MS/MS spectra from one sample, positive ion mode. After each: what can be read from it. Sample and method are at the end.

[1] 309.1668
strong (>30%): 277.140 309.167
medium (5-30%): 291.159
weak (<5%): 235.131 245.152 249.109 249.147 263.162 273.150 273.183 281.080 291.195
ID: Ion C15H26NaO5+, likely [M+Na]+ of C15H26O5; structure open. Eluted at 6.3 min.
Fragment ions: 249.109 C12H18NaO4+; 249.147 C15H21O3+; 277.140 C14H22NaO4+; 309.167 precursor

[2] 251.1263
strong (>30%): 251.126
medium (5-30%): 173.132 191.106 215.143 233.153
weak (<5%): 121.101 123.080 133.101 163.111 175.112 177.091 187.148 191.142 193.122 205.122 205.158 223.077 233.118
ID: Neutral losses: CH2O2 to 205.122, C2H4O2 to 191.106. Low-mass fragments fit 173.132 C13H17+, 163.111 C11H15O+, 133.101 C10H13+, 123.080 C8H11O+, 121.101 C9H13+. Eluted at 5.9 min.

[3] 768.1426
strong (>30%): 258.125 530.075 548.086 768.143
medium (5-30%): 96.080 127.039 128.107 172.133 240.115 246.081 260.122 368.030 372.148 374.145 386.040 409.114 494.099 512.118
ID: Low-mass fragments fit 172.133 C9H18NO2+, 128.107 C7H14NO+, 127.039 C6H7O3+, 96.080 C6H10N+. Eluted at 6.2 min.

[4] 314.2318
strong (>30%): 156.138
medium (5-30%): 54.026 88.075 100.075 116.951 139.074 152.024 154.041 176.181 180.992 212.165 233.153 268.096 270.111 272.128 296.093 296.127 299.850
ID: Best ion formula, uncertain: C17H32NO4+. Eluted at 6.0 min.
Fragment ions: 88.075 C4H10NO+; 100.075 C5H10NO+; 156.138 C9H18NO+; 212.165 C12H22NO2+; 233.153 C15H21O2+

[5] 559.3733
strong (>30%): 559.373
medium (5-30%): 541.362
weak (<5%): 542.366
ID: Best ion formula, uncertain: C32H51N2O6+. Eluted at 6.9 min.
Candidates for C32H50N2O6 [M+H]+, with the chance of each: CC1CC(C)CC(C)C(O)C(C#N)=CC=CCC(C2CCCC2C(=O)N2CCOCC2)OC(=O)CC(O)C(C)C1, p=0.12; CC1(C)CC(C(CC(=O)O)NC(=O)CON=C2C=C3CCC4C(CCC5(C)C4CCC5(C)O)C3(C)CC2)CCO1, p=0.04; not listed, p=0.84
Fragment ions: 541.362 C32H49N2O5+; 559.373 precursor

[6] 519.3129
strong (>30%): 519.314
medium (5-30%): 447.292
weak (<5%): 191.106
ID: Ion C24H48NaO10+, likely [M+Na]+ of C24H48O10; structure open. This scan alone may not settle the call. Eluted at 7.2 min.
Candidates for C24H48O10 [M+Na]+, with the chance of each: CCCCCCCOCCOCCOCCOCCOCCOCCOCCOCCC(=O)O, p=0.35; CC(O)COC(C)COC(C)COC(C)COC(C)COC(C)COC(C)COCCC(=O)O, p=0.05; not listed, p=0.60
Fragment ions: 191.106 C12H15O2+; 447.292 C21H44NaO8+; 519.314 precursor

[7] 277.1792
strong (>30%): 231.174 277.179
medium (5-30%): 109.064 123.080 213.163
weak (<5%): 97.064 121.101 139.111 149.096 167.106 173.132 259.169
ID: [M+H]+ of C17H24O3; best candidate, uncertain: 13-Keto-8(14)-Podocarpen-18-oic acid, CC1(C(=O)O)CCCC2(C)C3CCC(=O)C=C3CCC12. Eluted at 6.9 min.
Candidates for C17H24O3 [M+H]+, with the chance of each: 13-Keto-8(14)-Podocarpen-18-oic acid, CC1(C(=O)O)CCCC2(C)C3CCC(=O)C=C3CCC12, p=0.59; CC1(C(=O)O)CCC2C(CCC3=CC(=O)CCC32C)C1, p=0.04; CC(C)=C1CC(C)(C(=O)O)C23CCCC12CC(=O)CC3, p=0.03; not listed, p=0.34
Fragment ions: 97.064 C6H9O+; 109.064 C7H9O+; 121.101 C9H13+; 123.080 C8H11O+; 139.111 C9H15O+; 149.096 C10H13O+; 167.106 C10H15O2+; 173.132 C13H17+; 213.163 C16H21+; 231.174 C16H23O+; 259.169 C17H23O2+; 277.179 precursor

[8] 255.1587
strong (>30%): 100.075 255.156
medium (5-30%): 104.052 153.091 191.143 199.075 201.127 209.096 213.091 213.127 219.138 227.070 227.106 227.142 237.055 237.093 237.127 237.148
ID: Ion C14H23O4+, likely [M+H]+ of C14H22O4; structure open. Eluted at 6.1 min.

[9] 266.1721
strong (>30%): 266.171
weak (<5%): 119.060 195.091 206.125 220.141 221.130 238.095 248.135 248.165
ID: Best ion formula, uncertain: C13H25NNaO3+. This ion alone may not settle the call. Eluted at 6.4 min.

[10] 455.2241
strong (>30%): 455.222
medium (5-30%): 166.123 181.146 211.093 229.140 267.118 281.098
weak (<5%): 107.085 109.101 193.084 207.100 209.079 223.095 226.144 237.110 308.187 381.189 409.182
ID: Best ion formula, uncertain: C21H36NaO9+. Eluted at 6.8 min.
Fragment ions: 107.085 C8H11+; 109.101 C8H13+; 207.100 C10H16NaO3+; 209.079 C9H14NaO4+; 211.093 C9H16NaO4+; 229.140 C10H22NaO4+; 237.110 C11H18NaO4+; 281.098 C12H18NaO6+; 381.189 C20H29O7+; 409.182 C19H30NaO8+; 455.222 precursor

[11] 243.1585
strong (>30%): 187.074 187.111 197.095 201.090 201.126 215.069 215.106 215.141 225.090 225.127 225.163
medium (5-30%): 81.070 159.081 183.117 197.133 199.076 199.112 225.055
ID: Ion formula C13H23O4+; adduct and structure open. This ion alone may not settle the call. Eluted at 6.7 min.

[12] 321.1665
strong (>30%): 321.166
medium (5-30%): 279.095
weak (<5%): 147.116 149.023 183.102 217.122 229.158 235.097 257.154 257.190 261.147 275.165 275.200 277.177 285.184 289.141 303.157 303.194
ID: Ion C16H26NaO5+, likely [M+Na]+ of C16H26O5; structure open. Eluted at 7.0 min.

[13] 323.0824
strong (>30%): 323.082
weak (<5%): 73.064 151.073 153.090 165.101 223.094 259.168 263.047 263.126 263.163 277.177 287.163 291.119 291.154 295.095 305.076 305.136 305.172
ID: Low-mass fragments fit 73.064 C4H9O+. Eluted at 6.2 min.

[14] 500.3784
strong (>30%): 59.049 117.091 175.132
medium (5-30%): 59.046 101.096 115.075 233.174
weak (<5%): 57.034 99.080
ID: Likely PPG (8), CC(O)COC(C)COC(C)COC(C)COC(C)COC(C)COC(C)COC(C)CO (C24H50O9, [M+NH4]+). Eluted at 7.2 min.
Candidates for C24H50O9 [M+NH4]+, with the chance of each: PPG (8), CC(O)COC(C)COC(C)COC(C)COC(C)COC(C)COC(C)COC(C)CO, p=0.85; not listed, p=0.15
Fragment ions: 57.034 C3H5O+; 59.049 C3H7O+; 99.080 C6H11O+; 101.096 C6H13O+; 115.075 C6H11O2+; 117.091 C6H13O2+; 175.132 C9H19O3+; 233.174 C12H25O4+

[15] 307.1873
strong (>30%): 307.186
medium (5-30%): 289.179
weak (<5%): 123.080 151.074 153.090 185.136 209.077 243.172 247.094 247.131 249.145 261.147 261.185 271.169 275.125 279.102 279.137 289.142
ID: Best ion formula, uncertain: C16H28NaO4+. This scan alone may not settle the call. Eluted at 6.8 min.

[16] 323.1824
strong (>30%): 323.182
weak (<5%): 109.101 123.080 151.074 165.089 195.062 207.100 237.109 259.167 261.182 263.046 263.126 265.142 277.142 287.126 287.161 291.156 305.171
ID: Best ion formula, uncertain: C16H28NaO5+. This scan alone may not settle the call. Eluted at 6.1 min.
Fragment ions: 109.101 C8H13+; 123.080 C8H11O+; 151.074 C9H11O2+; 165.089 C8H14NaO2+; 195.062 C8H12NaO4+; 237.109 C11H18NaO4+; 261.182 C15H26NaO2+; 263.126 C13H20NaO4+; 291.156 C15H24NaO4+; 305.171 C16H26NaO4+; 323.182 precursor

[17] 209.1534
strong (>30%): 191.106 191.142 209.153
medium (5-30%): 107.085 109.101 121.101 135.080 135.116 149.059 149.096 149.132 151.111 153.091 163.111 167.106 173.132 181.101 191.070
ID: Ion C13H21O2+, likely [M+H]+ of C13H20O2; structure open. Eluted at 5.9 min.
Candidates for C13H20O2 [M+H]+, with the chance of each: CC(=O)C=CC12OC1(C)CCCC2(C)C, p=0.07; CC1=CC(=O)CC(C)(C)C1=CCC(C)O, p=0.04; not listed, p=0.89
Fragment ions: 107.085 C8H11+; 109.101 C8H13+; 121.101 C9H13+; 135.080 C9H11O+; 135.116 C10H15+; 149.096 C10H13O+; 149.132 C11H17+; 151.111 C10H15O+; 153.091 C9H13O2+; 163.111 C11H15O+; 167.106 C10H15O2+; 173.132 C13H17+; 191.142 C13H19O+; 209.153 precursor

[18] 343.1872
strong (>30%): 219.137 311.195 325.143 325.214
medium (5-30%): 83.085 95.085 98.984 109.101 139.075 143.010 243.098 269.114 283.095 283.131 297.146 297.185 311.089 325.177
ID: Best ion formula, uncertain: C14H32O7P+. This scan alone may not settle the call. Eluted at 7.3 min.

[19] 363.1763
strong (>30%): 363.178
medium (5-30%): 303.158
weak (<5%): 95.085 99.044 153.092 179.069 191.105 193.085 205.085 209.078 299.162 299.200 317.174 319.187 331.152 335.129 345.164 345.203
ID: Best ion formula, uncertain: C18H28NaO6+. This scan alone may not settle the call. Eluted at 7.0 min.
Fragment ions: 95.085 C7H11+; 99.044 C5H7O2+; 153.092 C9H13O2+; 193.085 C11H13O3+; 205.085 C12H13O3+; 209.078 C9H14NaO4+; 303.158 C18H23O4+; 319.187 C17H28NaO4+; 363.178 precursor

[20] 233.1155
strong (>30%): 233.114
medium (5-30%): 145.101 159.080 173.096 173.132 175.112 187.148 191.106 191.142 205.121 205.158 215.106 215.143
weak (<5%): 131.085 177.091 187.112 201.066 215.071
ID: Neutral losses: H2O to 215.106, CO to 205.121. Low-mass fragments fit 173.132 C13H17+, 145.101 C11H13+, 131.085 C10H11+. Eluted at 7.2 min.

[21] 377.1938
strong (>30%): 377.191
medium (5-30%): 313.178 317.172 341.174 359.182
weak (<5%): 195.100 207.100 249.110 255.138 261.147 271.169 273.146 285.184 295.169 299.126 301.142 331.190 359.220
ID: Neutral losses: H2O to 359.182, 2 H2O to 341.174, C2H4O2 to 317.172, CH2O2 + H2O to 313.178. Eluted at 6.9 min.

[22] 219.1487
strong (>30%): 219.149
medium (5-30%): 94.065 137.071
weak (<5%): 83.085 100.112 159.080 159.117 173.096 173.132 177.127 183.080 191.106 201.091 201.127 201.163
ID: Likely 1-cyclohexyl-3-phenylurea, O=C(Nc1ccccc1)NC1CCCCC1 (C13H18N2O, [M+H]+). Eluted at 7.3 min.
Candidates for C13H18N2O [M+H]+, with the chance of each: 1-cyclohexyl-3-phenylurea, O=C(Nc1ccccc1)NC1CCCCC1, p=0.76; not listed, p=0.24
Fragment ions: 83.085 C6H11+; 94.065 C6H8N+; 100.112 C6H14N+; 137.071 C7H9N2O+; 159.080 C11H11O+; 159.117 C12H15+; 173.096 C12H13O+; 177.127 C12H17O+; 219.149 precursor

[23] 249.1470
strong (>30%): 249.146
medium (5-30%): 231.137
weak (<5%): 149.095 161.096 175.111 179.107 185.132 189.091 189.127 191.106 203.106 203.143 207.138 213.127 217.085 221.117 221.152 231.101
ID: Neutral losses: H2O to 231.137, CO to 221.152, 2 H2O to 213.127, C2H4O2 to 189.127. Low-mass fragments fit 149.095 C10H13O+. Eluted at 5.9 min.

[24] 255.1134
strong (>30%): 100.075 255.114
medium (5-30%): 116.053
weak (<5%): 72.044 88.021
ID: [M+Na]+ of C10H20N2O2S; best candidate, uncertain: diethylcarbamothioyl N,N-diethylcarbamate, CCN(CC)C(=O)OC(=S)N(CC)CC. Eluted at 6.4 min.
Fragment ions: 72.044 C3H6NO+; 88.021 C3H6NS+; 100.075 C5H10NO+; 116.053 C5H10NS+; 255.114 precursor

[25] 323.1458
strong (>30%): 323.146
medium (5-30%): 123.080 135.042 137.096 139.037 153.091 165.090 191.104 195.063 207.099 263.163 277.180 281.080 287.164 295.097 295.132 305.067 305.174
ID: Ion C15H24NaO6+, likely [M+Na]+ of C15H24O6; structure open. This scan alone may not settle the call. Eluted at 6.8 min.
Fragment ions: 123.080 C8H11O+; 135.042 C6H8NaO2+; 137.096 C9H13O+; 153.091 C9H13O2+; 165.090 C10H13O2+; 191.104 C10H16NaO2+; 207.099 C10H16NaO3+; 323.146 precursor

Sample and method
Source given for the study: environmental samples
MS platform: LTQ Orbitrap Elite
Run details: material: sea spray aerosol on filter
Dataset: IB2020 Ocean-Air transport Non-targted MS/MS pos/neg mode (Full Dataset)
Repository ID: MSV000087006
